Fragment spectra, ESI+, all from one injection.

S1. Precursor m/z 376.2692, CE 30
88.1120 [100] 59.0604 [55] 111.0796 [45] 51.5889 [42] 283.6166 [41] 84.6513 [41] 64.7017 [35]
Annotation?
Best ion formula, uncertain: C19H38NO6+. This ion alone may not settle the call. Some main peaks are unassigned, so the spectrum may be mixed. The spectrum may be mixed. Retention time: 953 s.

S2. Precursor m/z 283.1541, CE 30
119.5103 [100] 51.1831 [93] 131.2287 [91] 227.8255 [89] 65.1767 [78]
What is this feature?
Best ion formula, uncertain: C15H23O5+. This scan alone may not settle the call. Some main peaks are unassigned, so the spectrum may be mixed. The spectrum may be mixed. Retention time: 953 s.

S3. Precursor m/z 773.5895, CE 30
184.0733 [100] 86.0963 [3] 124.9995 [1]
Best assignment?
Best ion formula, uncertain: C43H83NO8P+. The spectrum may be mixed. Retention time: 953 s.

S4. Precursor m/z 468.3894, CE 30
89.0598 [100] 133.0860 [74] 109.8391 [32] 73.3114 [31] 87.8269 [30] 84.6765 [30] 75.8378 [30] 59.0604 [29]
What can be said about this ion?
Best ion formula, uncertain: C24H54NO7+. Some main peaks are unassigned, so the spectrum may be mixed. The spectrum may be mixed. Retention time: 953 s.

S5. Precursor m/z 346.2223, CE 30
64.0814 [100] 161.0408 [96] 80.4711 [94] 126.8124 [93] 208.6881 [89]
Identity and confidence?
Best ion formula, uncertain: C17H32NO6+. This scan alone may not settle the call. Some main peaks are unassigned, so the spectrum may be mixed. Retention time: 954 s.

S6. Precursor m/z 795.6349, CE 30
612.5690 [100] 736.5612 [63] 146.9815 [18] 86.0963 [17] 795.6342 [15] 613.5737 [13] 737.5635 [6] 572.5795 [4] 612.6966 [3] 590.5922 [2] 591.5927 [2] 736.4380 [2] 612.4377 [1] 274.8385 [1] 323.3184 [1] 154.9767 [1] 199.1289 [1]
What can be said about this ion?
Ion C44H89N2NaO6P+, likely [M+Na]+ of C44H89N2O6P; structure open. Class: Sphingolipids. Retention time: 954 s.
Annotated peaks: m/z 86.0963 C5H12N+ | m/z 146.9815 C2H5NaO4P+ | m/z 736.5612 C41H80NNaO6P+ | m/z 795.6342 C44H89N2NaO6P+ (precursor)

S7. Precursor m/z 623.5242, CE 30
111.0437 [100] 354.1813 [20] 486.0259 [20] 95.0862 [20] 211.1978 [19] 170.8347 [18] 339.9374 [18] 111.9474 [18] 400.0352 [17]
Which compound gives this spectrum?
Best ion formula, uncertain: C38H71O6+. This scan alone may not settle the call. Some main peaks are unassigned, so the spectrum may be mixed. Retention time: 954 s.

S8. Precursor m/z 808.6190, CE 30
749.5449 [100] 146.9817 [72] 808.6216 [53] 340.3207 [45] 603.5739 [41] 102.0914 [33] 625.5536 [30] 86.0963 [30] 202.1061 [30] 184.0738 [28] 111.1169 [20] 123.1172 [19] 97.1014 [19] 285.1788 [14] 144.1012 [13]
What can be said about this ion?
Best ion formula, uncertain: C45H88NNaO7P+. Retention time: 955 s.
Annotated peaks: m/z 86.0963 C5H12N+ | m/z 97.1014 C7H13+ | m/z 102.0914 C5H12NO+ | m/z 111.1169 C8H15+ | m/z 123.1172 C9H15+ | m/z 144.1012 C7H14NO2+ | m/z 146.9817 C2H5NaO4P+ | m/z 202.1061 C9H16NO4+ | m/z 340.3207 C21H42NO2+ | m/z 603.5739 C43H73N+• | m/z 749.5449 C42H79NaO7P+ | m/z 808.6216 C45H88NNaO7P+ (precursor)

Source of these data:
Organism: Caenorhabditis elegans
Instrument: Thermo Orbitrap ID-X Tribrid
Material: whole worms (day 1 adults)
Medium: NGM plates with OP50, 51 mM NaCl
Method: positive mode lipidomics, C18
Genotype: osm-8(dr170) mutant
Time: day 1 adult
This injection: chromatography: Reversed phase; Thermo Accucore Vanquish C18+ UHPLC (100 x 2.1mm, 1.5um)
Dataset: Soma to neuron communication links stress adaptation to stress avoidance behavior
